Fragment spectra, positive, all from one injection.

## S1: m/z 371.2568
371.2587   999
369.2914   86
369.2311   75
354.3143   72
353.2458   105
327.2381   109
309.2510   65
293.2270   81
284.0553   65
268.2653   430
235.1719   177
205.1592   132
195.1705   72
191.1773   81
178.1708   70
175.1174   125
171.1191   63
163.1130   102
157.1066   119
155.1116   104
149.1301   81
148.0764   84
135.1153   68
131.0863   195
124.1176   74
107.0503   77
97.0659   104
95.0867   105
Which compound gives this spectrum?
Tentative composition C24H35O3+. This scan alone may not settle the call. RT = 278 s

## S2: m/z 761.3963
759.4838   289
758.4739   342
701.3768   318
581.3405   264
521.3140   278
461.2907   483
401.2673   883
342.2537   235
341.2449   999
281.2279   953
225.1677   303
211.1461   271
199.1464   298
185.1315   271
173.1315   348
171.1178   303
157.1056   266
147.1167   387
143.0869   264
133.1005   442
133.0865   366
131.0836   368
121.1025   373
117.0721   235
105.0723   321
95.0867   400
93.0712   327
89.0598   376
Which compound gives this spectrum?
Losses from the precursor: C2H4O2 to 701.3768. By mass alone: 171.1178 C13H15+, 147.1167 C11H15+, 133.0865 C6H13O3+, 89.0598 C4H9O2+. Possible markers: 133.0865 (polyethylene glycol unit), 89.0598 (polyethylene glycol unit). RT = 282 s

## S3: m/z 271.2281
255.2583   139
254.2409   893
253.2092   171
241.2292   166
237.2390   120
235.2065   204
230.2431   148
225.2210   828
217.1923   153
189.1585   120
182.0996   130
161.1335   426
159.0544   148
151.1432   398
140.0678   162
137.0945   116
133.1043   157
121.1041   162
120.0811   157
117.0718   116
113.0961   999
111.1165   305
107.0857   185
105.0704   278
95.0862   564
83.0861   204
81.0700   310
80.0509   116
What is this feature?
Losses from the precursor: 2 H2O to 235.2065. By mass alone: 113.0961 C7H13O+, 111.1165 C8H15+, 95.0862 C7H11+, 83.0861 C6H11+, 81.0700 C6H9+. RT = 282 s

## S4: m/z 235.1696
235.1694   999 C15H23O2+ precursor
179.1064   287 C11H15O2+ loss of C4H8
163.0777   15
135.0817   15 C9H11O+
123.0457   29
Identity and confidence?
[M+H]+ of C15H22O2; best candidate, uncertain: 3,5-Ditert-butyl-4-hydroxybenzaldehyde, CC(C)(C)c1cc(C=O)cc(C(C)(C)C)c1O. This scan alone may not settle the call. (p = 0.68). RT = 284 s.
Possible structures for C15H22O2 [M+H]+ (probability): 0.68 3,5-Ditert-butyl-4-hydroxybenzaldehyde, CC(C)(C)c1cc(C=O)cc(C(C)(C)C)c1O | 0.17 3,5-Di-tert-butylsalicylaldehyde, CC(C)(C)c1cc(C=O)c(O)c(C(C)(C)C)c1 | 0.15 none of these

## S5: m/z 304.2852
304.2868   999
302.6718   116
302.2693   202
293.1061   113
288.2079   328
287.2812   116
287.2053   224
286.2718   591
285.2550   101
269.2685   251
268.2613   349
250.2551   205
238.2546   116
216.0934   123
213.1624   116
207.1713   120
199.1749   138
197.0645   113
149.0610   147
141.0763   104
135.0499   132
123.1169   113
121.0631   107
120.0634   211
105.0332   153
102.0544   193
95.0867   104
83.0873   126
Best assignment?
Tentative composition C17H38NO3+. RT = 285 s

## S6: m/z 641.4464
228.2037   131
227.2005   999 C14H27O2+
177.1125   50 C8H17O4+
133.0862   106 C6H13O3+
89.0604   107 C4H9O2+
What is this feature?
[M+H]+ of C32H64O12; a weak lead is CCCCCCCCCCCC(=O)OCCOCCOCCOCCOCCOCCOCCOCCOCCOCCO or something close to it. (p = 0.52). RT = 292 s.
Possible structures for C32H64O12 [M+H]+ (probability): 0.46 CCCCCCCCCCCC(=O)OCCOCCOCCOCCOCCOCCOCCOCCOCCOCCO | 0.54 none of these

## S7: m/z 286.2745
269.2682   234
268.2634   999 C17H34NO+ loss of H2O
250.2568   79
238.2533   98 C16H32N+ loss of CH4O2
227.2021   130
Identity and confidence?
The ion is C17H36NO2+. This scan alone may not settle the call. (p = 0.96). RT = 303 s

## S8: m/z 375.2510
375.2515   999 C21H36NaO4+ precursor
358.2807   77
357.2784   201
340.2699   22
339.2669   75
257.2123   21 C15H29O3+
229.1541   21
227.2000   77 C14H27O2+
215.1736   19
207.1359   24 C11H20NaO2+
201.1657   21
195.1352   36 C10H20NaO2+
187.1470   19
175.1466   57
163.1459   24
161.1322   39 C12H17+
159.1143   28
149.1324   101 C11H17+
147.1162   35 C11H15+
135.1165   108 C10H15+
135.0792   19 C7H12NaO+
133.1000   38
129.0679   24
121.1026   53
119.0858   72 C9H11+
109.1005   46 C8H13+
95.0887   57
93.0685   65
What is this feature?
Tentative composition C21H36NaO4+. (p = 0.56). RT = 311 s

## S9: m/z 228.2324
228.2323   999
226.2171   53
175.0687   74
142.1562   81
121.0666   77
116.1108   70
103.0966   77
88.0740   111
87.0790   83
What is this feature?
Tentative composition C14H30NO+. RT = 313 s

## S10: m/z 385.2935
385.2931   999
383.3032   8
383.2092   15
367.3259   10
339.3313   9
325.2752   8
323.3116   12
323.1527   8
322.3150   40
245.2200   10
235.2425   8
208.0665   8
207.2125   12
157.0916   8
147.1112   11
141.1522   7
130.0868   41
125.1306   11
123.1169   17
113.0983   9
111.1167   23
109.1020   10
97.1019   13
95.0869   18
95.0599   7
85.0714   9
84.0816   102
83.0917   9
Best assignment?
By mass alone: 130.0868 C6H12NO2+, 123.1169 C9H15+, 111.1167 C8H15+, 109.1020 C8H13+, 97.1019 C7H13+, 95.0599 C5H7N2+, 84.0816 C5H10N+. Possible markers: 84.0816 (lysine or pipecolate immonium). RT = 317 s

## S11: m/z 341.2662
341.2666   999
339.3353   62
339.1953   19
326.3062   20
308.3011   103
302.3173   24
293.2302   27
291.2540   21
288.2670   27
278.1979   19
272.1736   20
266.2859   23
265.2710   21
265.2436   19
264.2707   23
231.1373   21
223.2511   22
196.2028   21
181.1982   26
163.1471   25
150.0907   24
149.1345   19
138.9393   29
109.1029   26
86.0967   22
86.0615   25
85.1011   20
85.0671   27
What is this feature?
By mass alone: 86.0967 C5H12N+, 85.1011 C6H13+. Possible markers: 86.0967 (leucine or isoleucine immonium). RT = 321 s

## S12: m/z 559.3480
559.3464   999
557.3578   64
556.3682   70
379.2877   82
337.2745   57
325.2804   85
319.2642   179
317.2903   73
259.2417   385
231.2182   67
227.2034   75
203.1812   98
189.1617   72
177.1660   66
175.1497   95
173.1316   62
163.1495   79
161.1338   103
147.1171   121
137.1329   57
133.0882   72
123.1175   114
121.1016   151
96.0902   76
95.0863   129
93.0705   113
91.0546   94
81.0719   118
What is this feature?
By mass alone: 147.1171 C11H15+, 137.1329 C10H17+, 123.1175 C9H15+, 121.1016 C9H13+, 95.0863 C7H11+, 93.0705 C7H9+, 91.0546 C7H7+. Possible markers: 91.0546 (benzyl or tropylium). RT = 323 s

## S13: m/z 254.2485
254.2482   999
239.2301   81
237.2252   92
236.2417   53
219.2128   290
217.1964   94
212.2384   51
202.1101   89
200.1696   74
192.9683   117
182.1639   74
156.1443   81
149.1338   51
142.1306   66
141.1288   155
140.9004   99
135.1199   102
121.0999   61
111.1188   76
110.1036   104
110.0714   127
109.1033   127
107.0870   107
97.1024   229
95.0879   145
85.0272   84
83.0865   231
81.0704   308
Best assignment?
The ion is C16H32NO+. RT = 325 s

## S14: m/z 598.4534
598.4530   49 C30H64NO10+ precursor
581.4275   66 C30H61O10+ loss of NH3
256.2358   143
255.2324   999 C16H31O2+
133.0855   44 C6H13O3+
What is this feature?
Likely CCCCCCCCCCCCCC(=O)OCCOCCOCCOCCOCCOCCOCCOCCO or a close isomer (C30H60O10, [M+NH4]+). Likely class: Fatty Acyls. (p = 0.73). RT = 336 s.
Possible structures for C30H60O10 [M+NH4]+ (probability): 0.73 CCCCCCCCCCCCCC(=O)OCCOCCOCCOCCOCCOCCOCCOCCO | 0.27 none of these

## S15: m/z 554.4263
537.3996   45 C28H57O9+ loss of NH3
256.2364   146
255.2321   999 C16H31O2+
133.0862   41 C6H13O3+
Best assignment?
[M+NH4]+ of C28H56O9; a weak lead is CCCCCCCCCCCCCC(=O)OCCOCCOCCOCCOCCOCCOCCO or something close to it. (p = 0.52). RT = 337 s.
Possible structures for C28H56O9 [M+NH4]+ (probability): 0.50 CCCCCCCCCCCCCC(=O)OCCOCCOCCOCCOCCOCCOCCO | 0.50 none of these

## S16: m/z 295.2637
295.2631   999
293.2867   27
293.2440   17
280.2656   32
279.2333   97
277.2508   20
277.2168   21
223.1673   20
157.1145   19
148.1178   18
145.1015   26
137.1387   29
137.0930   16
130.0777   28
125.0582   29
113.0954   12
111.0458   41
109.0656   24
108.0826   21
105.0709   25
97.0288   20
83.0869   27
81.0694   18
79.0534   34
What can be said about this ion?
Tentative composition C19H35O2+. RT = 351 s

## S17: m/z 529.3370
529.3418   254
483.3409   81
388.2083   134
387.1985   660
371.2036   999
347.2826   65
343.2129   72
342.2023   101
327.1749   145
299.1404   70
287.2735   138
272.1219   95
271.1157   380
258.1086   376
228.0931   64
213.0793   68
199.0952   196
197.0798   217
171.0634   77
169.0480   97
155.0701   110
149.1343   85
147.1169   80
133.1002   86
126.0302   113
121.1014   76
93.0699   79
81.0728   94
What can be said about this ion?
By mass alone: 147.1169 C11H15+, 121.1014 C9H13+, 93.0699 C7H9+. RT = 352 s

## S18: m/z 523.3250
523.3251   999 C27H48NaO8+ precursor
521.3445   175
519.8839   14
464.3007   21
463.3048   153 C25H44NaO6+ loss of C2H4O2
404.2786   16
403.2840   81
370.8058   15
343.2718   14
250.1876   14
227.2020   32 C14H27O2+
215.1259   25 C9H20NaO4+
200.1360   20
199.1320   58
171.1427   17
161.1330   24 C12H17+
133.0901   19
125.1325   18 C9H17+
121.1045   24
119.0899   19
110.1085   19
109.1018   23 C8H13+
105.0711   16
97.1005   16 C7H13+
95.0857   32 C7H11+
91.0561   16
81.0714   17
79.0542   22 C6H7+
Annotation?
Tentative composition C27H48NaO8+. (p = 0.56). RT = 354 s.
Possible structures for C27H48O8 [M+Na]+ (probability): 0.39 2,3-diacetyloxypropyl 12-acetyloxyoctadecanoate, CCCCCCC(CCCCCCCCCCC(=O)OCC(COC(C)=O)OC(C)=O)OC(C)=O | 0.61 none of these

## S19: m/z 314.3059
297.2971   154
296.2945   999 C19H38NO+ loss of H2O
279.2863   45
278.2863   161
267.2893   43
266.2846   64 C18H36N+ loss of CH4O2
215.1408   55
181.1606   42
95.0854   89 C7H11+
83.0889   59
81.0701   81 C6H9+
What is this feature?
Likely formula C19H39NO2 ([M+H]+, ion C19H40NO2+). (p = 0.81). RT = 355 s

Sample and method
Source: Homo sapiens
MS platform: maXis
Preparation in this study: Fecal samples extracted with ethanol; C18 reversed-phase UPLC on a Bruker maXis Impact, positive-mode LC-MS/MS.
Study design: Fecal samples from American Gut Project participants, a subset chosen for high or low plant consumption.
Extract: ethanol
Method: C18 RP-UPLC, Bruker maXis Impact, positive mode
Material: feces
Study: AGP high/low plant consumption subset
